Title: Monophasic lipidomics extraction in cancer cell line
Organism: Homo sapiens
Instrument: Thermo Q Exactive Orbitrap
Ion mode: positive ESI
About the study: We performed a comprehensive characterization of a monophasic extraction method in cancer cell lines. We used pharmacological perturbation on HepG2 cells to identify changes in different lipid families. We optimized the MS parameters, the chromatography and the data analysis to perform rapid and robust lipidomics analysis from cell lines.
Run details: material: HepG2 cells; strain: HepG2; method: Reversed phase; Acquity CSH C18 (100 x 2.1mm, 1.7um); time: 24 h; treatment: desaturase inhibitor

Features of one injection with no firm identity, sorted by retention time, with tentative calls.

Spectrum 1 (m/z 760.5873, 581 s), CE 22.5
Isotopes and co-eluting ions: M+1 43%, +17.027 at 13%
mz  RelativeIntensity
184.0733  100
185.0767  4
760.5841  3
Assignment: Probably PC 34:1, C42H82NO8P, as [M+H]+.
Fragment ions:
  184.0733 C5H15NO4P+
  760.5841 precursor

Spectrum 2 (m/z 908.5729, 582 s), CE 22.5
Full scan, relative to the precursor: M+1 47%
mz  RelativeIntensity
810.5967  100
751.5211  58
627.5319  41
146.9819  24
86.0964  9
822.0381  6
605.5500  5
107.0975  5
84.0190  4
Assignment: Neutral losses: H3PO4 to 810.5967. Small ions: 86.0964 C5H12N+. No formula scored well. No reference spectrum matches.

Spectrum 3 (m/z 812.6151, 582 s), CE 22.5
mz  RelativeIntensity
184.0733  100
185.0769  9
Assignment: Tentative composition C46H87NO8P+. The spectrum may be mixed.
Fragment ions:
  184.0733 C5H15NO4P+

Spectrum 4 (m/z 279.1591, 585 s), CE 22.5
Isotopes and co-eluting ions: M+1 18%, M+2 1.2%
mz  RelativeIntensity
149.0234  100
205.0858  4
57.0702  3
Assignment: Ion C16H23O4+, likely [M+H]+ of C16H22O4; structure open.
Chance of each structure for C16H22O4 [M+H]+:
  Dibutyl phthalate, CCCCOC(=O)c1ccccc1C(=O)OCCCC: 0.44
  Diisobutyl phthalate, CC(C)COC(=O)c1ccccc1C(=O)OCC(C)C: 0.09
  Butyl isobutyl phthalate, CCCCOC(=O)c1ccccc1C(=O)OCC(C)C: 0.07
  Octyl hydrogen phthalate, CCCCCCCCOC(=O)c1ccccc1C(=O)O: 0.06
  not listed: 0.34
Fragment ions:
  149.0234 C8H5O3+

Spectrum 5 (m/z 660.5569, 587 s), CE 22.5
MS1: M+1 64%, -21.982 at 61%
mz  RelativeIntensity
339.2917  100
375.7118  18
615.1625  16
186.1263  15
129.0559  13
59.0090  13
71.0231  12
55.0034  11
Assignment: Tentative composition C41H74NO5+. Likely class: Glycerolipids.
Fragment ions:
  339.2917 C24H37N+•

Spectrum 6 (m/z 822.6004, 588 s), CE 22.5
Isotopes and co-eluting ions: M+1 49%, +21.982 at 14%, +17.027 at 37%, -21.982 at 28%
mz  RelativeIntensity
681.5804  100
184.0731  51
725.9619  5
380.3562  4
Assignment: Tentative composition C47H85NO8P+.

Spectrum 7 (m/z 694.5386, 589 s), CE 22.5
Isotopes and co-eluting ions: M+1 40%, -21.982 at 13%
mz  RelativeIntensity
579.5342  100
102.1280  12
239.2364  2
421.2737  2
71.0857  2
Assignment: Tentative composition C37H77NO8P+.

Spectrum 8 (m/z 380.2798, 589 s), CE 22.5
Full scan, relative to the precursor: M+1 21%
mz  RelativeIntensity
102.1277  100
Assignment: Tentative composition C22H38NO4+. This scan alone may not settle the call.
Fragment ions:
  102.1277 C6H16N+

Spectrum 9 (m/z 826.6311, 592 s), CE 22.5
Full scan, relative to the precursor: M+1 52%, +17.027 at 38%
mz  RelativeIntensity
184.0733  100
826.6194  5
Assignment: Ion C47H89NO8P+, likely [M+H]+ of C47H88NO8P; structure open.
Fragment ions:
  184.0733 C5H15NO4P+

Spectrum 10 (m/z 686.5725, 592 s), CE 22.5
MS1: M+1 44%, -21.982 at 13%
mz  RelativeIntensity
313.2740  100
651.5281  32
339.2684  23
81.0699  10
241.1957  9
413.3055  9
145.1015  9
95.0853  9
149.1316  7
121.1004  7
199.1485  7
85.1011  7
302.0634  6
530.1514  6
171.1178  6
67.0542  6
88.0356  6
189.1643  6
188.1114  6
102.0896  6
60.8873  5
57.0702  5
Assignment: Ion C43H76NO5+, likely [M+NH4]+ of C43H72O5; structure open. Likely class: Glycerolipids.
Fragment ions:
  57.0702 C4H9+
  67.0542 C5H7+
  81.0699 C6H9+
  85.1011 C6H13+
  95.0853 C7H11+
  121.1004 C9H13+
  145.1015 C11H13+
  149.1316 C11H17+
  171.1178 C13H15+
  189.1643 C14H21+
  199.1485 C15H19+
  241.1957 C18H25+
  313.2740 C19H37O3+
  339.2684 C24H35O+
  413.3055 C27H41O3+

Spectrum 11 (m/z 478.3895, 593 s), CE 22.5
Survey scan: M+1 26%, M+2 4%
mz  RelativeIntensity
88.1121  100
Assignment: The ion is C29H52NO4+. This scan alone may not settle the call.
Fragment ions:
  88.1121 C5H14N+

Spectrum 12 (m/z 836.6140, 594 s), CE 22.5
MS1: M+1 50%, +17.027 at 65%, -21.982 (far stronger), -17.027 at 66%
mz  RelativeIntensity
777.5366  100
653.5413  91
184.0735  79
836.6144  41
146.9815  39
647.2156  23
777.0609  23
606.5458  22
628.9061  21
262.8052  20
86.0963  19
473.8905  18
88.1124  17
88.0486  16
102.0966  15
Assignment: Tentative composition C46H88NNaO8P+.
Fragment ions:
  86.0963 C5H12N+
  88.1124 C5H14N+
  146.9815 C2H5NaO4P+
  777.5366 C43H79NaO8P+ (C3H9N lost)
  836.6144 precursor

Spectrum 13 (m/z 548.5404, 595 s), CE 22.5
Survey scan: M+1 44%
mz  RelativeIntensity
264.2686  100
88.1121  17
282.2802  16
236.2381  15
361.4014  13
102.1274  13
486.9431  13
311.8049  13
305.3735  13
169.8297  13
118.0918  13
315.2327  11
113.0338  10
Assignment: The ion is C36H70NO2+. This scan alone may not settle the call.
Fragment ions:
  88.1121 C5H14N+
  102.1274 C6H16N+
  236.2381 C16H30N+
  264.2686 C18H34N+
  282.2802 C18H36NO+

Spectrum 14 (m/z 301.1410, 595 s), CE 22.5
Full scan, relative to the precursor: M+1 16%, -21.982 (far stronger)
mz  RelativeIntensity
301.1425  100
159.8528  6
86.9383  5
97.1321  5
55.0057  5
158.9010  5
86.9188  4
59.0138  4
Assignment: Tentative composition C16H22NaO4+. This scan alone may not settle the call.

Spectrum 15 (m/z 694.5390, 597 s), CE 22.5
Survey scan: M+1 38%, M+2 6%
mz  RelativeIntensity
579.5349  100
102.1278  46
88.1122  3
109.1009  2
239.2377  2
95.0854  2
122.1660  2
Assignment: Tentative composition C37H77NO8P+.

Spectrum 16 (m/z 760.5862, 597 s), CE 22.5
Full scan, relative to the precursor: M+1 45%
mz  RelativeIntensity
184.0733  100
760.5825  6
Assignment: Ion C42H83NO8P+, likely [M+H]+ of C42H82NO8P; structure open. This scan alone may not settle the call.
Fragment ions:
  184.0733 C5H15NO4P+
  760.5825 precursor
